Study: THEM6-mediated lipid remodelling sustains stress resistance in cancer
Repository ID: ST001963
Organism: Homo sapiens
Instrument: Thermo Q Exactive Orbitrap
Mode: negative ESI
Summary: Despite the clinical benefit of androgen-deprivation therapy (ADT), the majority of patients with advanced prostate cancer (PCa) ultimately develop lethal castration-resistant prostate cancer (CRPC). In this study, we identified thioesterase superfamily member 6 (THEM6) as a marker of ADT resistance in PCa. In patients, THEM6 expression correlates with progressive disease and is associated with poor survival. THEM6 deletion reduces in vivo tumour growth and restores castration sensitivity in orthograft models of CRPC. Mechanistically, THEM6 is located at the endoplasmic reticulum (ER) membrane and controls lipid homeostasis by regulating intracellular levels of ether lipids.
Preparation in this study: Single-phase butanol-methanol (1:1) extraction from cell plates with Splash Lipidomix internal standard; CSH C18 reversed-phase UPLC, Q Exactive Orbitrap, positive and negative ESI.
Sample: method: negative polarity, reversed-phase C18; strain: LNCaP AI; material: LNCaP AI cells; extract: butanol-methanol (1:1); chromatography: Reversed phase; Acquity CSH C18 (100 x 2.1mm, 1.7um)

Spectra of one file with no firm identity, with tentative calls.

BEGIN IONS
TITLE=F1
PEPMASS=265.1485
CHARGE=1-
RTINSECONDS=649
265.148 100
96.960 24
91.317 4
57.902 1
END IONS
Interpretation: Ion formula probably C12H25O4S-. This scan alone may not settle the call.
Structure candidates for C12H26O4S [M-H]-, most likely first: Dodecyl sulfate, CCCCCCCCCCCCOS(=O)(=O)O (19%) | dodecan-6-yl hydrogen sulfate, CCCCCCC(CCCCC)OS(=O)(=O)O (3%) | something else (78%)

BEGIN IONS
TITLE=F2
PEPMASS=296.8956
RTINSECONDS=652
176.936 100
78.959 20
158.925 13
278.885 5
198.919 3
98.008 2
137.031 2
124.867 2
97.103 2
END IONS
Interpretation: Reads as inorganic or metal-containing ion.

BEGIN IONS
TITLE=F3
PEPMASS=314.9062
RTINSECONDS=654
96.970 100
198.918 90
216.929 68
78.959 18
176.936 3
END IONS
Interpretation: Reads as inorganic or metal-containing ion.

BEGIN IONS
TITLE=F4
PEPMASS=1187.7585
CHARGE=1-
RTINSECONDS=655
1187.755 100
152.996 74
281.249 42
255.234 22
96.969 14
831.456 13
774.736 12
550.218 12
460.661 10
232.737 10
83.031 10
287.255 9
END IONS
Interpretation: [M+Na-2H]- of C61H116O16P2; a weak lead is CCCCCCC=CCCCCCCCC(=O)OC(COC(=O)CCCCCCCCCCCCCCCCC)COP(=O)(O)OCC(O)COP(=O)(O)OCC(O)COC(=O)CCCCCCCC=CCCCCCCCC or something close to it. This ion alone may not settle the call.

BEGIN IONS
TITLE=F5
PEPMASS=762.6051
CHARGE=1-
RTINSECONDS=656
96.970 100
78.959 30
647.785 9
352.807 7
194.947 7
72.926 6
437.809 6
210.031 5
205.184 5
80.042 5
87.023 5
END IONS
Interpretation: Tentatively the lipid CerP 41:0;O2 (C41H84NO6P, [M+HCOO]-).

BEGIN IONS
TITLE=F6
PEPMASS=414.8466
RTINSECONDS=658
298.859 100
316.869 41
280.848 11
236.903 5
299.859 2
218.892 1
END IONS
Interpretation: Reads as inorganic or metal-containing ion.

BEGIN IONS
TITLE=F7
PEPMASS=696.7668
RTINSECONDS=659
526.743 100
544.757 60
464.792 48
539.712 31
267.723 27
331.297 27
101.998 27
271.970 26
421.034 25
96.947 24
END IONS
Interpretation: Reads as inorganic or metal-containing ion.

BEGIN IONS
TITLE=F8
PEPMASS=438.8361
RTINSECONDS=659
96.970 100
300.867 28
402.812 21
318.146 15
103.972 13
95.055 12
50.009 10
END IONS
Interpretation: Reads as inorganic or metal-containing ion.

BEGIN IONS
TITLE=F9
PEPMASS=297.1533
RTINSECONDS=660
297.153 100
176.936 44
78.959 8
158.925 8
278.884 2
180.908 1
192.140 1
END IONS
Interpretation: Reads as inorganic or metal-containing ion.

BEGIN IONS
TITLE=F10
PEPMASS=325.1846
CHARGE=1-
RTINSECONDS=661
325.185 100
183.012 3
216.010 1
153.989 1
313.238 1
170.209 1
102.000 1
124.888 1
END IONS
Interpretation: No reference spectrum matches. Formula candidates: C18H29O3S- 0.09.

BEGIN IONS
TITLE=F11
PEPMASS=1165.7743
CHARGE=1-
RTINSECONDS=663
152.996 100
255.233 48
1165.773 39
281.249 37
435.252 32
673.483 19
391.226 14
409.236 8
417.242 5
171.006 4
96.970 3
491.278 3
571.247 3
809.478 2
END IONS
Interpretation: Likely formula C61H116O16P2 ([M-H]-, ion C61H115O16P2-). Likely class: Glycerophospholipids.
Structure candidates for C61H116O16P2 [M-H]-, most likely first: CCCCCCCCC=CCCCCCCCC(=O)OCC(O)COP(=O)(O)OCC(O)COP(=O)(O)OCC(COC(=O)CCCCCCCCCCCCCCC)OC(=O)CCCCCCCC=CCCCCCCCC (8%) | CCCCCCCCC=CCCCCCCCC(=O)OCC(O)COP(=O)(O)OCC(O)COP(=O)(O)OCC(COC(=O)CCCCCCCC=CCCCCCCCC)OC(=O)CCCCCCCCCCCCCCC (5%) | something else (87%)

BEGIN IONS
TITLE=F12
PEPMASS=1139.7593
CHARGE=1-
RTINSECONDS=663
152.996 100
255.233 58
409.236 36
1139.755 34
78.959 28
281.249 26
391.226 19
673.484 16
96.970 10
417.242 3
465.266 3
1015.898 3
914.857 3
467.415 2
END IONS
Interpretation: Ion formula probably C59H113O16P2-.
Structure candidates for C59H114O16P2 [M-H]-, most likely first: CCCCCCCCC=CCCCCCCCC(=O)OC(COC(=O)CCCCCCCCCCCCCCC)COP(=O)(O)OCC(O)COP(=O)(O)OCC(O)COC(=O)CCCCCCCCCCCCCCC (15%) | CCCCCCCCC=CCCCCCCCC(=O)OCC(COP(=O)(O)OCC(O)COP(=O)(O)OCC(O)COC(=O)CCCCCCCCCCCCCCC)OC(=O)CCCCCCCCCCCCCCC (5%) | something else (80%)

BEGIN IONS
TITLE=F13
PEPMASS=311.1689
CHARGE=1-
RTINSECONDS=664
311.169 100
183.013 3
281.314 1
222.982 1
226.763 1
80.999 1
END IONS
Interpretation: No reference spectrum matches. Formula candidates: C17H27O3S- 0.23.

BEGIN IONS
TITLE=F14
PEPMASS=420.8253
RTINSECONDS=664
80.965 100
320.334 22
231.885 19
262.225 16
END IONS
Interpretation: Reads as inorganic or metal-containing ion.

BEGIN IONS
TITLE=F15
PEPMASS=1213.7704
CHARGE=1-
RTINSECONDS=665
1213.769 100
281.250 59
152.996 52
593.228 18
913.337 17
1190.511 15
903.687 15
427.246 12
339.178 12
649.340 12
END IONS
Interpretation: Ion formula probably C65H115O16P2-.

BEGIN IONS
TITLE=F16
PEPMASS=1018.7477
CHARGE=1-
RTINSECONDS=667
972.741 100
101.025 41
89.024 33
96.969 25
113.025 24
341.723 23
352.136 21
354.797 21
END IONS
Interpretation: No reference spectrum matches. No confident formula. Losses from the precursor: CH2O2 to 972.741.

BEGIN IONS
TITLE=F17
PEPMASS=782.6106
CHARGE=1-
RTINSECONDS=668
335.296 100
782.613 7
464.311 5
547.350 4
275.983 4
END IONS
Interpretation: Likely the lipid PE O-40:3 (C45H86NO7P, [M-H]-).

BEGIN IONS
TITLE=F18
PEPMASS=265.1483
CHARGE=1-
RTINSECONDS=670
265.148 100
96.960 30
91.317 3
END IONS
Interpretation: Likely formula C12H26O4S ([M-H]-, ion C12H25O4S-). Likely class: Organic sulfuric acids and derivatives. This scan alone may not settle the call.
Structure candidates for C12H26O4S [M-H]-, most likely first: Dodecyl sulfate, CCCCCCCCCCCCOS(=O)(=O)O (26%) | dodecan-5-yl hydrogen sulfate, CCCCCCCC(CCCC)OS(=O)(=O)O (3%) | dodecan-4-yl hydrogen sulfate, CCCCCCCCC(CCC)OS(=O)(=O)O (3%) | something else (68%)

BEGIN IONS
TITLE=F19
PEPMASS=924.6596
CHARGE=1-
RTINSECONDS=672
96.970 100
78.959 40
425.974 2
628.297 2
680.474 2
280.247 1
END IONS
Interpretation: Tentatively the lipid PI-Cer 42:0;O4 (C48H96NO13P, [M-H]-).

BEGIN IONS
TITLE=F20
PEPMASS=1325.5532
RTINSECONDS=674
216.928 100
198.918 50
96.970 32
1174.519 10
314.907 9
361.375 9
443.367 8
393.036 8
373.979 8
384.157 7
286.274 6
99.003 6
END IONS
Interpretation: Reads as salt cluster ion (CH24NO44P10Na8K2-).

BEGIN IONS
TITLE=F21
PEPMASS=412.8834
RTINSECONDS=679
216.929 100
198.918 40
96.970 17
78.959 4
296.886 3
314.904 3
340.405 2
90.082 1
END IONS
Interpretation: Reads as inorganic or metal-containing ion.

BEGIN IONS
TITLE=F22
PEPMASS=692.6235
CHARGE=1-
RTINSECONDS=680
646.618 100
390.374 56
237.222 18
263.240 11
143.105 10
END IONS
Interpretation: Ion formula probably C43H82NO5-. This scan alone may not settle the call.

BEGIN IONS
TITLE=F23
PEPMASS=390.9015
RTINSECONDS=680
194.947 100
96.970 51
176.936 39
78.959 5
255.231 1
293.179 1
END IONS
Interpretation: Reads as inorganic or metal-containing ion.

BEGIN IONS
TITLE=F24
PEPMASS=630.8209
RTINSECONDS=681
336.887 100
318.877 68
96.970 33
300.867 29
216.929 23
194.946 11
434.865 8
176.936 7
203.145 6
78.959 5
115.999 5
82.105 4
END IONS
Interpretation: Reads as inorganic or metal-containing ion.

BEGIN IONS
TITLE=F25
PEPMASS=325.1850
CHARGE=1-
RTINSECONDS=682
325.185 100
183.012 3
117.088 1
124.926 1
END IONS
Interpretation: Ion formula probably C18H29O3S-.
Structure candidates for C18H30O3S [M-H]-, most likely first: Dodecylbenzenesulfonic acid, CCCCCCCCCCCCc1ccc(S(=O)(=O)O)cc1 (30%) | 4-dodecan-3-ylbenzenesulfonic acid, CCCCCCCCCC(CC)c1ccc(S(=O)(=O)O)cc1 (5%) | 2-dodecylbenzenesulfonic acid, CCCCCCCCCCCCc1ccccc1S(=O)(=O)O (3%) | something else (62%)

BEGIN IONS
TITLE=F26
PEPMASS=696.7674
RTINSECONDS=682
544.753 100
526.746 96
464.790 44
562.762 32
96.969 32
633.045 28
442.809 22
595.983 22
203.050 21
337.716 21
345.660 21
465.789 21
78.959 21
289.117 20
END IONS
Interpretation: Reads as inorganic or metal-containing ion.

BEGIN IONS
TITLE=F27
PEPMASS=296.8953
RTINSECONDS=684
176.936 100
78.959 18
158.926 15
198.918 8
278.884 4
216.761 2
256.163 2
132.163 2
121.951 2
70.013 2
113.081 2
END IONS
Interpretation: Reads as inorganic or metal-containing ion.

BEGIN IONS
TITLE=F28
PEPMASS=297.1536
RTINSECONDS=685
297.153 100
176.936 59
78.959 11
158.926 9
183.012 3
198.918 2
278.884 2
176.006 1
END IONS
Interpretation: Reads as inorganic or metal-containing ion.

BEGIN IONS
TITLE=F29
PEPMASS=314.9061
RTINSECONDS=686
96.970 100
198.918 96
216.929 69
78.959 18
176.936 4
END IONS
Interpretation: Reads as inorganic or metal-containing ion.
